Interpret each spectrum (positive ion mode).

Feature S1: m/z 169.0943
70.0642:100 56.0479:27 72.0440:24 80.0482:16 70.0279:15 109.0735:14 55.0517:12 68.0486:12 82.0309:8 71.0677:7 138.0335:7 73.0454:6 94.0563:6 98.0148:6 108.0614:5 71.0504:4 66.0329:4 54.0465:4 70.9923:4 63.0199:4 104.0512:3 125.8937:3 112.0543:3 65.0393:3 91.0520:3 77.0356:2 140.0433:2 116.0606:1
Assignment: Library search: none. No confident formula. Losses from the precursor: C2H4O2 to 109.0735. Low-mass fragments fit 72.0440 C3H6NO+, 70.0642 C4H8N+, 56.0479 C3H6N+. Commonly read as 70.0642 (proline immonium), though other structures fit. RT = 39 s

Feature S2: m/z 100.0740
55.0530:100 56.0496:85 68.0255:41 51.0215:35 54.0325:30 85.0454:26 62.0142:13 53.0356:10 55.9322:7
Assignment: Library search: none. No confident formula. Losses from the precursor: CH3NO to 55.0530, C2H6O to 54.0325. Low-mass fragments fit 56.0496 C3H6N+, 55.0530 C4H7+, 54.0325 C3H4N+. RT = 42 s

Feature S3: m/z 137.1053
137.1066:100[C8H13N2+ precursor] 96.0789:14[C6H10N+ (C2H3N lost)] 95.0614:12[C5H7N2+ (C3H6 lost)] 70.0627:3 110.0827:3 72.0775:3 80.9928:2 71.0499:2 58.0646:2[C3H8N+ (C5H5N lost)] 98.1005:1 81.9379:1 85.0426:1 52.9978:1 71.0590:1[C3H7N2+ (C5H6 lost)] 109.0732:1 118.9169:1 99.1204:1
Assignment: Ion formula probably C8H13N2+. A better scan would help confirm this. RT = 42 s

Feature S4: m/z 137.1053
95.0602:100[C5H7N2+ (C3H6 lost)] 54.0341:86[C3H4N+ (C5H9N lost)] 109.0758:68[C6H9N2+ (C2H4 lost)] 80.0488:59[C5H6N+ (C3H7N lost)] 96.0697:55 56.0483:43[C3H6N+ (C5H7N lost)] 68.0473:41 81.0440:38[C4H5N2+ (C4H8 lost)] 94.0625:32 77.0389:30[C6H5+ (C2H8N2 lost)] 110.0834:30 55.0541:26[C4H7+ (C4H6N2 lost)] 53.0391:24[C4H5+ (C4H8N2 lost)] 52.0291:19 57.0683:19[C4H9+ (C4H4N2 lost)] 95.0360:18 70.0262:13 55.0407:13 92.0452:11 55.9323:11 66.0473:10 78.0313:9 66.0319:8 81.9368:7 83.0579:7 108.0826:7 107.0609:7[C6H7N2+ (C2H6 lost)] 96.0428:6
Assignment: Ion formula probably C8H13N2+. A better scan would help confirm this. RT = 42 s

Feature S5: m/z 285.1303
110.0700:100[C5H8N3+] 120.0821:90 81.0457:46[C4H5N2+] 83.0594:43[C4H7N2+] 93.0442:40[C5H5N2+] 82.0506:31 121.0687:22 103.0526:19[C8H7+] 56.0514:11 84.0790:11[C5H10N+] 96.0673:10 186.0630:9 126.0304:8[C4H4N3O2+] 120.0592:7 144.0759:6[C5H10N3O2+] 69.0423:6 258.1255:6[C14H16N3O2+ (HCN lost)] 184.0925:5 95.0579:5 94.0473:5 139.1283:5 91.0564:4 81.0004:4 111.0757:4 130.0645:4 68.0488:4 210.0743:3 119.0678:2
Assignment: Ion formula probably C15H17N4O2+. A better scan would help confirm this. RT = 43 s.
Candidates, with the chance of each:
- 36% CYCLO(-HIS-PHE), O=C1NC(Cc2cnc[nH]2)C(=O)NC1Cc1ccccc1 as [M+H]+
- 10% Phe-his, NC(Cc1ccccc1)C(=O)NC(Cc1cnc[nH]1)C(=O)O as [M+H-H2O]+
- 54% something else

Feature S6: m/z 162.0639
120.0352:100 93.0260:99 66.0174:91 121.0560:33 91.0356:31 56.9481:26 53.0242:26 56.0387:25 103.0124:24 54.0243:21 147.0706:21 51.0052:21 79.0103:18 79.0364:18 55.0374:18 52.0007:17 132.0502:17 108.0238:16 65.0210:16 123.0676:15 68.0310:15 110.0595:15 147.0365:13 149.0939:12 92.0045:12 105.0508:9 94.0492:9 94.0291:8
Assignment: Ion formula probably C8H8N3O+. A better scan would help confirm this. Much of the strong signal is not assigned to this ion. RT = 52 s

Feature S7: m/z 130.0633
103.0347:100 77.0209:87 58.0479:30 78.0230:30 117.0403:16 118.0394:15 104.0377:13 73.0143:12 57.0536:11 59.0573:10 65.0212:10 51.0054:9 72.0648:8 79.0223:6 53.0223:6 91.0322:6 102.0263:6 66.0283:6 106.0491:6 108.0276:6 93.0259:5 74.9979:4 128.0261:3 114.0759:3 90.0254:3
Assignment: Ion formula probably C9H8N+. A better scan would help confirm this. RT = 52 s

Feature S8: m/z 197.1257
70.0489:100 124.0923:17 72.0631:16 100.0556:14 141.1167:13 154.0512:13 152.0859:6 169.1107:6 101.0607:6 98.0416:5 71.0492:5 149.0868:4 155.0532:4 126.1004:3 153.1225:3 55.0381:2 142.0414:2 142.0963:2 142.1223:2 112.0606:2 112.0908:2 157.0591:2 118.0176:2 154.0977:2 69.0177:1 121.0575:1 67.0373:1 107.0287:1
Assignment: Ion formula probably C10H17N2O2+. A better scan would help confirm this. Much of the strong signal is not assigned to this ion. RT = 55 s

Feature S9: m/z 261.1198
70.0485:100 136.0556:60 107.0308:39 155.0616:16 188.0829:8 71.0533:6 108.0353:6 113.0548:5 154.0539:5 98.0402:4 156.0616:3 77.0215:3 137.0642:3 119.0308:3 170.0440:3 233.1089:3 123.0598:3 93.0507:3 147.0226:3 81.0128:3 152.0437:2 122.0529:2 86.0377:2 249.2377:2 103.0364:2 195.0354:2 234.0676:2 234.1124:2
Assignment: Ion formula probably C14H17N2O3+. A better scan would help confirm this. RT = 55 s

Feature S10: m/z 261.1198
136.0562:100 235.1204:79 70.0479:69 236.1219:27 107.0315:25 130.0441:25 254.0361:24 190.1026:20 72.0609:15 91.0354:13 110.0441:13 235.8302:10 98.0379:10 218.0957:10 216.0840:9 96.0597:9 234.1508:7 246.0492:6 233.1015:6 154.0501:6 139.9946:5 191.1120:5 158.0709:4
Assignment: Composition C14H17N2O3+; not identified further. A better scan would help confirm this. RT = 60 s

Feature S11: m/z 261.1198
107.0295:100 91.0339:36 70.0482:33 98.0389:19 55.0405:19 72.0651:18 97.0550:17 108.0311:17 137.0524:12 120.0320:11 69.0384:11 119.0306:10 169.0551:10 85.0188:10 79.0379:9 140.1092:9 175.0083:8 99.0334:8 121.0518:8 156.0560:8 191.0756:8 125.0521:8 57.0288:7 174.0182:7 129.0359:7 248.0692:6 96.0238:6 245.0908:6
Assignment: Ion formula probably C14H17N2O3+. A better scan would help confirm this. Much of the strong signal is not assigned to this ion. RT = 60 s

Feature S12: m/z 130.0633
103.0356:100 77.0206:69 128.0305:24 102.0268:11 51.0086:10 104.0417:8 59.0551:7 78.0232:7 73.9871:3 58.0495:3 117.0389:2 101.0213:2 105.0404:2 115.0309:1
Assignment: Composition C9H8N+; not identified further. A better scan would help confirm this. RT = 60 s

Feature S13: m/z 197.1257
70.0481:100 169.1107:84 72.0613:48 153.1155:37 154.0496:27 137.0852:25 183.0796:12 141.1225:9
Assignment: Composition C10H17N2O2+; not identified further. A better scan would help confirm this. RT = 61 s

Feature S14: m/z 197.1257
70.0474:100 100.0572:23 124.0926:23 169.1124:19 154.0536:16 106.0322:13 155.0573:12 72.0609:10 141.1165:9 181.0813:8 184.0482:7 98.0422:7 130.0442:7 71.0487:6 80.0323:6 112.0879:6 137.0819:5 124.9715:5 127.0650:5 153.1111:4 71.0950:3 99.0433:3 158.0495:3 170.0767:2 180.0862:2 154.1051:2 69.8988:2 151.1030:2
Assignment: Composition C10H17N2O2+; not identified further. A better scan would help confirm this. Much of the strong signal is not assigned to this ion. RT = 61 s

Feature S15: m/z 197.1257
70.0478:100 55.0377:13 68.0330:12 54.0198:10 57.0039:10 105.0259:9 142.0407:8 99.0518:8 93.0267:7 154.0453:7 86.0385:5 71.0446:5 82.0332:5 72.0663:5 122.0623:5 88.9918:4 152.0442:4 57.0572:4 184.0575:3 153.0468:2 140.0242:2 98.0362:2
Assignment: Composition C10H17N2O2+; not identified further. A better scan would help confirm this. Much of the strong signal is not assigned to this ion. RT = 61 s

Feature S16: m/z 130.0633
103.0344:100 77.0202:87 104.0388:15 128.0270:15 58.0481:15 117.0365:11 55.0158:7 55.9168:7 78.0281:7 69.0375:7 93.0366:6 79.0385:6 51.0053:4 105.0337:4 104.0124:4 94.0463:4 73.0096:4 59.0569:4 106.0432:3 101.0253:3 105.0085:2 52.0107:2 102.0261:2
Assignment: Ion formula probably C9H8N+. A better scan would help confirm this. RT = 61 s

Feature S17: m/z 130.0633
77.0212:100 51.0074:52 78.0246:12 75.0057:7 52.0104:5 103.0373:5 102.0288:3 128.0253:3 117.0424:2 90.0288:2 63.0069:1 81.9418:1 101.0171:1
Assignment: Ion formula probably C9H8N+. A better scan would help confirm this. Much of the strong signal is not assigned to this ion. RT = 61 s

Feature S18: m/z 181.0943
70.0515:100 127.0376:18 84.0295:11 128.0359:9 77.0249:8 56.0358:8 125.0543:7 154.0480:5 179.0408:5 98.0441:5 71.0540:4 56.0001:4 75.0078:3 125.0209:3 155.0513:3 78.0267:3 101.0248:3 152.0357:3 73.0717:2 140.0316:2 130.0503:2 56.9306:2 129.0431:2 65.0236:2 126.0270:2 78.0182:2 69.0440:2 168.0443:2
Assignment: Ion formula probably C7H14N2NaO2+. This ion alone may not settle the call. RT = 63 s

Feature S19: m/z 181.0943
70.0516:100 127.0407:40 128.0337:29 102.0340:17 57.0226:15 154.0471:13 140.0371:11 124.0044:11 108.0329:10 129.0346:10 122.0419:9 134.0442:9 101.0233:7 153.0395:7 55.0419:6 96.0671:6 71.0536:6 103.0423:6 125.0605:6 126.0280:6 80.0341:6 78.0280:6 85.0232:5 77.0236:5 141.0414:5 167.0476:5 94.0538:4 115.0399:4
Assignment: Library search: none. No confident formula. RT = 64 s

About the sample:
Sample origin: Antarctic bacteria
Instrument: Agilent QTOF
This injection: medium: YES; treatment: sodium nitroprusside (SNP)
Title: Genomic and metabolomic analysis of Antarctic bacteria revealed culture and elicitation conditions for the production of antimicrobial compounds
Keywords: Metabolome, Antarctic, Bacteria
